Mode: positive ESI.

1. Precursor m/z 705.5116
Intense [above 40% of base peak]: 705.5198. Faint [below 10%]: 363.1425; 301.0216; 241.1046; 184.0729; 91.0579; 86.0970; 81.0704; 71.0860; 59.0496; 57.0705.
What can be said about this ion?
Fragments with one fitting formula: 86.0970 C5H12N+, 81.0704 C6H9+, 71.0860 C5H11+, 59.0496 C3H7O+, 57.0705 C4H9+.

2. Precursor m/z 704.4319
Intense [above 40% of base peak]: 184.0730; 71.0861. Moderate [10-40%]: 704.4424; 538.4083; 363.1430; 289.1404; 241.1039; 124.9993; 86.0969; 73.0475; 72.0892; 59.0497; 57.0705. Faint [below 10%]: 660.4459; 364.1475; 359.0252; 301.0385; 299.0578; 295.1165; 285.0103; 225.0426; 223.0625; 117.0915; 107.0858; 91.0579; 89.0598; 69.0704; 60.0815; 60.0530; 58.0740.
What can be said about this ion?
Fragments with one fitting formula: 89.0598 C4H9O2+, 86.0969 C5H12N+, 71.0861 C5H11+, 59.0497 C3H7O+, 57.0705 C4H9+.

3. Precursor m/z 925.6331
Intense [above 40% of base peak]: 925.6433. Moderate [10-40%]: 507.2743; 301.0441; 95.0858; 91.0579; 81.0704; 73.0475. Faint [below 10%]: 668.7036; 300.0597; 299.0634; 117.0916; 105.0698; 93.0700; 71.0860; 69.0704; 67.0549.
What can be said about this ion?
Best ion formula, uncertain: C48H90N2NaO13+. Another ion of the same compound would help confirm this. (p = 0.86).
Peak assignments: m/z 67.0549 C5H7+ | m/z 69.0704 C5H9+ | m/z 71.0860 C5H11+ | m/z 81.0704 C6H9+ | m/z 93.0700 C7H9+ | m/z 95.0858 C7H11+ | m/z 105.0698 C8H9+ | m/z 117.0916 C6H13O2+ | m/z 925.6433 C48H90N2NaO13+ (precursor)

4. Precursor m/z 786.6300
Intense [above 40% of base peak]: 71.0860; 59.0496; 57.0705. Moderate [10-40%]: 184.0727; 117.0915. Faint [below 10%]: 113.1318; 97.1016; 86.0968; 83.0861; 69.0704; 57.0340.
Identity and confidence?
C41H88NO12+; most likely C41H84O12 as [M+NH4]+. No structure assigned. Likely class: Organooxygen compounds. (p = 0.80).
Structure candidates for C41H84O12 [M+NH4]+, most likely first: CCCCCCCCOCC(C)OCC(C)OCC(C)OCC(C)OCC(C)OCC(C)OCC(C)OCC(C)OCC(C)OCC(C)OCC(C)O (in silico), p=0.15 | other, p=0.85
Peak assignments: m/z 57.0340 C3H5O+ | m/z 57.0705 C4H9+ | m/z 59.0496 C3H7O+ | m/z 69.0704 C5H9+ | m/z 71.0860 C5H11+ | m/z 97.1016 C7H13+ | m/z 113.1318 C8H17+ | m/z 117.0915 C6H13O2+ | m/z 184.0727 C9H12O4+•

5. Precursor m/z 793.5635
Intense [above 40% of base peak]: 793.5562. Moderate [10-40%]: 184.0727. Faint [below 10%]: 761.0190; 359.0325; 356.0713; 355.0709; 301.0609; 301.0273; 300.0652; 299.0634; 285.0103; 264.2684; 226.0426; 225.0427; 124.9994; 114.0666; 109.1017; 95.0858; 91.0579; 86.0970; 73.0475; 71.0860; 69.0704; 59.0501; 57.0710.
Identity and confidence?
Fragments with one fitting formula: 109.1017 C8H13+, 95.0858 C7H11+, 86.0970 C5H12N+, 71.0860 C5H11+, 69.0704 C5H9+.

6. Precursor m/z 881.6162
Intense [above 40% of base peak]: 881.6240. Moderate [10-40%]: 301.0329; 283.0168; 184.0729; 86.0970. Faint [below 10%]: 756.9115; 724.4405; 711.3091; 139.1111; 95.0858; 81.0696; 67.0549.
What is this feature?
Fragments with one fitting formula: 95.0858 C7H11+, 86.0970 C5H12N+, 81.0696 C6H9+, 67.0549 C5H7+.

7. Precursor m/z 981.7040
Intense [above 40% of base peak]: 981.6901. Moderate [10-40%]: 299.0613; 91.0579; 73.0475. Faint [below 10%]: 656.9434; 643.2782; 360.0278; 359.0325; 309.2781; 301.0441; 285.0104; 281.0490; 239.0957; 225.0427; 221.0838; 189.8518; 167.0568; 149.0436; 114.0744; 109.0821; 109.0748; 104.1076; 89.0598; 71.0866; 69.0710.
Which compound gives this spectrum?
Fragments with one fitting formula: 104.1076 C5H14NO+, 89.0598 C4H9O2+.

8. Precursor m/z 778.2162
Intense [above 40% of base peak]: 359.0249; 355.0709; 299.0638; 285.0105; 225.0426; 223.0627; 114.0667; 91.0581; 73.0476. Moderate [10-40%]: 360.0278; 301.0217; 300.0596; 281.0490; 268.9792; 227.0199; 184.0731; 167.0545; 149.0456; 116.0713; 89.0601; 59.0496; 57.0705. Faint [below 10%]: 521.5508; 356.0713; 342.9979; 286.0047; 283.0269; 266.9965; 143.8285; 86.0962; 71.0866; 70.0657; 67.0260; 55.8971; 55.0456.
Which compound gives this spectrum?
Fragments with one fitting formula: 116.0713 C5H10NO2+, 89.0601 C4H9O2+, 86.0962 C5H12N+, 70.0657 C4H8N+, 59.0496 C3H7O+, 57.0705 C4H9+.

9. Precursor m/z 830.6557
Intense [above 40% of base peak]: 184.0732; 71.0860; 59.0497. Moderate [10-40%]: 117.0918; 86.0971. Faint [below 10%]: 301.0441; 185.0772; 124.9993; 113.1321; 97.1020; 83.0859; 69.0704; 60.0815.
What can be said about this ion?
Fragments with one fitting formula: 117.0918 C6H13O2+, 86.0971 C5H12N+, 71.0860 C5H11+, 69.0704 C5H9+, 59.0497 C3H7O+.

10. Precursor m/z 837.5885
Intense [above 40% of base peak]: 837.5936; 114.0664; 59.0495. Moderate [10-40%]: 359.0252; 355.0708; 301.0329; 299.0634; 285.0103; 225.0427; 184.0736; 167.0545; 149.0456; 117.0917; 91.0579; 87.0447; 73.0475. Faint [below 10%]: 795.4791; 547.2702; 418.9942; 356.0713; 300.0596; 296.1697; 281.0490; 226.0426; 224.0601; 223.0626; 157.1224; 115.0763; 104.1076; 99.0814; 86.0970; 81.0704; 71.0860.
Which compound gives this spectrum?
Fragments with one fitting formula: 117.0917 C6H13O2+, 114.0664 C4H8N3O+, 87.0447 C4H7O2+, 86.0970 C5H12N+, 59.0495 C3H7O+.

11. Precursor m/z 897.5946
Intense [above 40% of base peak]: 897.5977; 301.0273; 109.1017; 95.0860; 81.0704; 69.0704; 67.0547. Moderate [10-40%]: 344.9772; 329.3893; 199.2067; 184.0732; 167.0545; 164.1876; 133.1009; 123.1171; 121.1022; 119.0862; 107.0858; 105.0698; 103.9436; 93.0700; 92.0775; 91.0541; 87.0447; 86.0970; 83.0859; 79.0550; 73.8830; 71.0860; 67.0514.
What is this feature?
Fragments with one fitting formula: 133.1009 C10H13+, 123.1171 C9H15+, 119.0862 C9H11+, 109.1017 C8H13+, 107.0858 C8H11+, 105.0698 C8H9+, 95.0860 C7H11+, 93.0700 C7H9+, 91.0541 C7H7+, 87.0447 C4H7O2+, 86.0970 C5H12N+, 83.0859 C6H11+, 81.0704 C6H9+, 79.0550 C6H7+, 71.0860 C5H11+, 69.0704 C5H9+, 67.0547 C5H7+.

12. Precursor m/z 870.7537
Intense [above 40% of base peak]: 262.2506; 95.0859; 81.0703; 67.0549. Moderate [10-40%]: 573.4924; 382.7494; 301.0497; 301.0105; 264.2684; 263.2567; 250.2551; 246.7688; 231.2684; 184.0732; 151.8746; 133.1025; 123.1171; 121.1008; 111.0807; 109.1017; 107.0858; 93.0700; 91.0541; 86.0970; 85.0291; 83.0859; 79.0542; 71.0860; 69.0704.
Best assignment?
Fragments with one fitting formula: 123.1171 C9H15+, 121.1008 C9H13+, 111.0807 C7H11O+, 109.1017 C8H13+, 107.0858 C8H11+, 95.0859 C7H11+, 93.0700 C7H9+, 91.0541 C7H7+, 86.0970 C5H12N+, 85.0291 C4H5O2+, 83.0859 C6H11+, 81.0703 C6H9+, 79.0542 C6H7+, 71.0860 C5H11+, 69.0704 C5H9+, 67.0549 C5H7+.

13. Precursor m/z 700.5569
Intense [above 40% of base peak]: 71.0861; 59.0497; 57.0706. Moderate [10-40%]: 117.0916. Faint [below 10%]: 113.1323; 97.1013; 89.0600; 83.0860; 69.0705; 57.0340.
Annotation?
C36H78NO11+; most likely C36H74O11 as [M+NH4]+. No structure assigned. (p = 0.73).
Peak assignments: m/z 57.0340 C3H5O+ | m/z 57.0706 C4H9+ | m/z 59.0497 C3H7O+ | m/z 69.0705 C5H9+ | m/z 71.0861 C5H11+ | m/z 89.0600 C4H9O2+ | m/z 97.1013 C7H13+ | m/z 113.1323 C8H17+ | m/z 117.0916 C6H13O2+

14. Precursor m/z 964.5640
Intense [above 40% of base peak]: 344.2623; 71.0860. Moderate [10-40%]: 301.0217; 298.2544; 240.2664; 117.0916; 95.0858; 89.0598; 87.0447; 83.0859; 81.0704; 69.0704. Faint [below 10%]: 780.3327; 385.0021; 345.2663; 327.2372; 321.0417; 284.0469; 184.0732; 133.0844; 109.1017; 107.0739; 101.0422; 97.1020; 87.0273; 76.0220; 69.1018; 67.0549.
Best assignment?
Fragments with one fitting formula: 117.0916 C6H13O2+, 109.1017 C8H13+, 97.1020 C7H13+, 95.0858 C7H11+, 89.0598 C4H9O2+, 87.0447 C4H7O2+, 83.0859 C6H11+, 81.0704 C6H9+, 71.0860 C5H11+, 69.0704 C5H9+, 67.0549 C5H7+.

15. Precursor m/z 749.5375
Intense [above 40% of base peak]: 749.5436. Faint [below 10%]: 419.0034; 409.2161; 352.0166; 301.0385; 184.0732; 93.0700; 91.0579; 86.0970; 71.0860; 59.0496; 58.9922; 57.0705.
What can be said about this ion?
Fragments with one fitting formula: 93.0700 C7H9+, 86.0970 C5H12N+, 71.0860 C5H11+, 59.0496 C3H7O+, 57.0705 C4H9+.

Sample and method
Source given for the study: Rattus norvegicus
Instrument: Thermo Q Exactive HF-X Orbitrap
Sample: method: positive ion mode, reversed phase HSS T3; material: Rat H9C2 cell line; chromatography: Reversed phase; ACQUITY UPLC HSS T3 (100 x 2.1mm,1.8um)
Project: The metabolic effects of succinylation and desuccinylation of HADHB at lysine 292
Accession: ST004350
